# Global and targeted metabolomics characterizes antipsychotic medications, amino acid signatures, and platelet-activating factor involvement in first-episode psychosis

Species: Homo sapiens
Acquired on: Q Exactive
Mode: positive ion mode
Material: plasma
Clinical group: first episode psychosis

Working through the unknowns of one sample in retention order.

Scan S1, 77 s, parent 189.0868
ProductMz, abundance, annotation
102.0550, 100, C4H8NO2+
56.0498, 97, C3H6N+
189.0871, 29, precursor
58.0654, 16, C3H8N+
143.0815, 7, C6H11N2O2+
74.0600, 7, C3H8NO+
70.0651, 5, C4H8N+
84.0808, 5, C5H10N+
114.0547, 4, C5H8NO2+
145.0970, 4, C6H13N2O2+
103.0584, 4, 
57.0531, 3, 
130.0739, 3, 
132.0657, 3, 
-> Tentatively 2-[3-(carboxymethyl)imidazolidin-1-yl]acetic acid, O=C(O)CN1CCN(CC(=O)O)C1 (C7H12N2O4, [M+H]+). Class: Carboxylic acids and derivatives. Confidence 0.62.
Ranked candidates for C7H12N2O4 [M+H]+: 2-[3-(carboxymethyl)imidazolidin-1-yl]acetic acid, O=C(O)CN1CCN(CC(=O)O)C1 (62%) | none of these (38%)

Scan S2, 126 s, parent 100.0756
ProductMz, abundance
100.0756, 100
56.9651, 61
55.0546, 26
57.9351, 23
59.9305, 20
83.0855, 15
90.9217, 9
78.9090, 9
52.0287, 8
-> Ion formula probably C5H10NO+.

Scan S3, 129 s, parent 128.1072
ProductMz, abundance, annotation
55.9347, 100, 
86.0600, 95, C4H8NO+
69.0336, 92, C4H5O+
56.9651, 90, 
84.0444, 64, C4H6NO+
55.0546, 62, C4H7+
58.0654, 62, C3H8N+
128.1070, 60, precursor
53.0026, 56, C3HO+
83.0855, 37, C6H11+
56.0134, 29, C2H2NO+
69.0700, 22, C5H9+
55.0182, 19, C3H3O+
94.0358, 18, 
-> Ion C7H14NO+, likely [M+H]+ of C7H13NO; structure open. Confidence 0.72.

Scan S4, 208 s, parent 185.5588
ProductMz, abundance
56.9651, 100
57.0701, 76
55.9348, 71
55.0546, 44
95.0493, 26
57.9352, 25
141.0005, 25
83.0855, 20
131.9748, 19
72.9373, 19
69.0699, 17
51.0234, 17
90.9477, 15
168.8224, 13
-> Unassigned.

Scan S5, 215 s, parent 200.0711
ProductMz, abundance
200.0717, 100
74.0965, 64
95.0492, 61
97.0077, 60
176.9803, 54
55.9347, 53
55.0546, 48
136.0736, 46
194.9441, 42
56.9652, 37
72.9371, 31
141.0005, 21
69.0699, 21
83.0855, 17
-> Unassigned.

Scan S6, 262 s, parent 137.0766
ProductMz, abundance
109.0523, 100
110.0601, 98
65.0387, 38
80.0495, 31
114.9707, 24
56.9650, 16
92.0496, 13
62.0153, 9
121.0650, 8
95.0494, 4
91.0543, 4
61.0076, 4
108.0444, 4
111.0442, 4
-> No annotation.

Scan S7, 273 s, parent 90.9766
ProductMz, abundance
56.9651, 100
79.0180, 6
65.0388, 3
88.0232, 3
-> Likely inorganic or metal-containing ion. Confidence 0.80.

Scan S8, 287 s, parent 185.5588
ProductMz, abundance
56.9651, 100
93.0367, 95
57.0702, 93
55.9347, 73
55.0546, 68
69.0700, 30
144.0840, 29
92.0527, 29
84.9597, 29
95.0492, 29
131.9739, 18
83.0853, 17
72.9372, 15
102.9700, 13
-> No confident match or formula.

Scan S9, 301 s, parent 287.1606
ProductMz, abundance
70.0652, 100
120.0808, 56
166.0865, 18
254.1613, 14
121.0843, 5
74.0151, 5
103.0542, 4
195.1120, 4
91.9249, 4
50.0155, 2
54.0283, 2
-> Candidate ion formulas, none certain: C13H23N2O5+ (score 0.23, explains 85%). Fragments with one fitting formula: 120.0808 C8H10N+, 70.0652 C4H8N+.

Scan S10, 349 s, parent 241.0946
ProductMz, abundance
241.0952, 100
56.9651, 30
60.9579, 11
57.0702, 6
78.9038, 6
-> Composition C12H14N2NaO2+; not identified further. This ion alone may not settle the call.

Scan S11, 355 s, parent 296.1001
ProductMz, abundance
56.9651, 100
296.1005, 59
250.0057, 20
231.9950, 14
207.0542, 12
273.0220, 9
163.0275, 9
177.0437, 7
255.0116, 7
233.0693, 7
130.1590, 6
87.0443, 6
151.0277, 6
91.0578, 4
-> Fragments with one fitting formula: 87.0443 C4H7O2+.

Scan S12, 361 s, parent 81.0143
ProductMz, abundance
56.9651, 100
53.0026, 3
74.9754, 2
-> Likely inorganic or metal-containing ion. Confidence 0.80.

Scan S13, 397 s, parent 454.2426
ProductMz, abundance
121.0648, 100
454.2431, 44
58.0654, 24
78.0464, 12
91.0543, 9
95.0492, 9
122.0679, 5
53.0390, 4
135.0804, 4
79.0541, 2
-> Candidate ion formulas, none certain: C23H36NO8+ (score 0.75, explains 94%). If C23H36NO8+: peaks explained: 121.0648 C8H9O+, 95.0492 C6H7O+, 91.0543 C7H7+, 53.0390 C4H5+.

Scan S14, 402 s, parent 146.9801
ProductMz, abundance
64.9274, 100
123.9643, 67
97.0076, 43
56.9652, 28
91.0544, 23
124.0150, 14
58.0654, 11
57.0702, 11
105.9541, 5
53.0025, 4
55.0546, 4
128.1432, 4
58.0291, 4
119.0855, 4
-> Likely inorganic or metal-containing ion. Confidence 0.80.

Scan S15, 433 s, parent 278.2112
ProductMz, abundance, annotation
58.0654, 100, C3H8N+ dimethyliminium
278.2113, 23, precursor
56.9651, 17, 
250.0057, 17, 
260.2012, 16, C17H26NO+
231.9951, 14, 
121.0647, 11, C8H9O+
78.0465, 5, 
236.0714, 5, 
147.0803, 5, C10H11O+
255.0108, 3, 
51.0234, 3, 
59.0687, 3, 
65.0388, 3, 
-> [M+H]+ of C17H27NO2, probably Venlafaxine, COc1ccc(C(CN(C)C)C2(O)CCCCC2)cc1. Class: Phenol ethers. Confidence 0.90.
Ranked candidates for C17H27NO2 [M+H]+: Venlafaxine, COc1ccc(C(CN(C)C)C2(O)CCCCC2)cc1 (90%) | none of these (10%)

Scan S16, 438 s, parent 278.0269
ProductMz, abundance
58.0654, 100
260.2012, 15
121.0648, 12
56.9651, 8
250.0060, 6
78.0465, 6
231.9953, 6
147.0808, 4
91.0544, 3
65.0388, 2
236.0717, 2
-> Candidate ion formulas, none certain: C10H9NNaO7+ (score 0.33, explains 55%); C5H13NO10P+ (score 0.18, explains 55%). Fragments with one fitting formula: 58.0654 C3H8N+.

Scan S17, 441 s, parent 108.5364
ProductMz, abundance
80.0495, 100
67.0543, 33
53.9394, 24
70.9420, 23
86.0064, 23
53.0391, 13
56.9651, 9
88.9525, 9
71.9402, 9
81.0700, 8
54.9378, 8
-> No annotation.

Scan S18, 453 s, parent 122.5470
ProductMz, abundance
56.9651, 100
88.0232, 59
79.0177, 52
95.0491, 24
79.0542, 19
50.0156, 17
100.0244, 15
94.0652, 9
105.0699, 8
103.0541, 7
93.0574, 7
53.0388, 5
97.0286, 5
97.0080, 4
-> Unknown.

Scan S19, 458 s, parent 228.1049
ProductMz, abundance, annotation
95.0491, 100, C6H7O+
51.0233, 59, C4H3+
141.0005, 44, C6H5O2S+
170.0267, 41, C7H8NO2S+
53.0389, 30, C4H5+
56.9651, 28, 
50.0156, 26, C4H2+•
174.0508, 24, C11H10S+•
172.0423, 22, C7H10NO2S+
57.0702, 22, C4H9+
71.0492, 20, C4H7O+
105.0448, 12, 
90.9768, 12, 
114.0915, 10, C6H12NO+
-> Ion formula probably C11H18NO2S+. Class: Benzene and substituted derivatives. Confidence 0.57.

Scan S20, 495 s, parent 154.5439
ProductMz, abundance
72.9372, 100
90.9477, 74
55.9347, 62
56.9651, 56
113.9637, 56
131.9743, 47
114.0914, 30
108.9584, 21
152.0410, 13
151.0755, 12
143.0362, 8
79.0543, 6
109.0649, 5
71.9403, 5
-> Likely inorganic or metal-containing ion. Confidence 0.80.

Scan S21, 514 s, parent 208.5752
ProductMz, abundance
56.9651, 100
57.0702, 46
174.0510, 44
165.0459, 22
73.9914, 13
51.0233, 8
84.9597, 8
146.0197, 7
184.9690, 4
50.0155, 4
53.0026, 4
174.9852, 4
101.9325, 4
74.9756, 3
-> No annotation.

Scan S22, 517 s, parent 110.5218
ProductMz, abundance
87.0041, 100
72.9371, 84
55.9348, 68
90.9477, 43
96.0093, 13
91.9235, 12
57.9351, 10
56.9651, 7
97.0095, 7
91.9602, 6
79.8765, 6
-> Likely inorganic or metal-containing ion. Confidence 0.80.

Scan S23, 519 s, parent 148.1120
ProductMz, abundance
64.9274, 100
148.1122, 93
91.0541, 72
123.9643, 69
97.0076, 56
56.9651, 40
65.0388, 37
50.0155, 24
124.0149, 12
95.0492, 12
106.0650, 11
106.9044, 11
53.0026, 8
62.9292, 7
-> Neutral losses: C3H6 to 106.0650. Fragments with one fitting formula: 106.0650 C7H8N+, 91.0541 C7H7+, 65.0388 C5H5+.

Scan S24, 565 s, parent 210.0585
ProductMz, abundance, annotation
57.0702, 100, C4H9+
95.0492, 91, C6H7O+
56.9651, 67, 
51.0233, 38, C4H3+
141.0004, 35, C6H5O2S+
53.0390, 26, C4H5+
50.0155, 24, C4H2+•
210.0597, 20, precursor
105.0450, 14, 
155.0703, 14, 
81.0700, 11, C6H9+
69.0574, 11, 
91.9232, 10, 
67.0544, 10, C5H7+
-> Ion formula probably C10H12NO2S+. This ion alone may not settle the call. Confidence 0.89.

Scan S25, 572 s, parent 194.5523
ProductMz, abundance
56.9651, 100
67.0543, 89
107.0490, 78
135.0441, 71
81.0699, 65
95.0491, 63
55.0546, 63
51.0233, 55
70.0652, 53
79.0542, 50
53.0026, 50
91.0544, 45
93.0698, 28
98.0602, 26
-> Not annotated.

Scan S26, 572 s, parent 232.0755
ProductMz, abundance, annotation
232.0759, 100, precursor
105.0336, 71, C7H5O+
203.0732, 35, C15H9N+•
176.0622, 29, C14H8+•
204.0807, 28, C15H10N+
51.0234, 28, C4H3+
95.0491, 23, 
56.9652, 18, 
50.0155, 17, C4H2+•
177.0683, 14, 
84.9597, 7, 
74.0153, 6, 
222.0919, 6, 
53.0390, 4, 
-> Ion formula probably C16H10NO+. Confidence 0.80.
Ranked candidates for C16H11NO2 [M+H-H2O]+: 2-Cyano-3,3-diphenylacrylic acid, N#CC(C(=O)O)=C(c1ccccc1)c1ccccc1 (10%) | Benzoxiquine, O=C(Oc1cccc2cccnc12)c1ccccc1 (9%) | none of these (81%)

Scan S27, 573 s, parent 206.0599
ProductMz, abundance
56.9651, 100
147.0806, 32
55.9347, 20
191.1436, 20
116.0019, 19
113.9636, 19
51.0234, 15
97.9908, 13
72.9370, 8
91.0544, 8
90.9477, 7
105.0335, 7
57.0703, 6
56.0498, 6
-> Fragments with one fitting formula: 57.0703 C4H9+, 56.0498 C3H6N+, 51.0234 C4H3+.

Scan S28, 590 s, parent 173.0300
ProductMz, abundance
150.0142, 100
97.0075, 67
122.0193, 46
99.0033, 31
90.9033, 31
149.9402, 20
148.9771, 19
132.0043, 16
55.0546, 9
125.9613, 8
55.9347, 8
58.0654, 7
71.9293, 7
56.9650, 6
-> Not annotated.

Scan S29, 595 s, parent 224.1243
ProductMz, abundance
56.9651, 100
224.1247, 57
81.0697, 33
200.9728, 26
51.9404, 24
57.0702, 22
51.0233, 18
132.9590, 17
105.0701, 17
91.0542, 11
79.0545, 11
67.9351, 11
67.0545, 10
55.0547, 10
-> Fragments with one fitting formula: 81.0697 C6H9+, 67.0545 C5H7+, 57.0702 C4H9+, 55.0547 C4H7+.
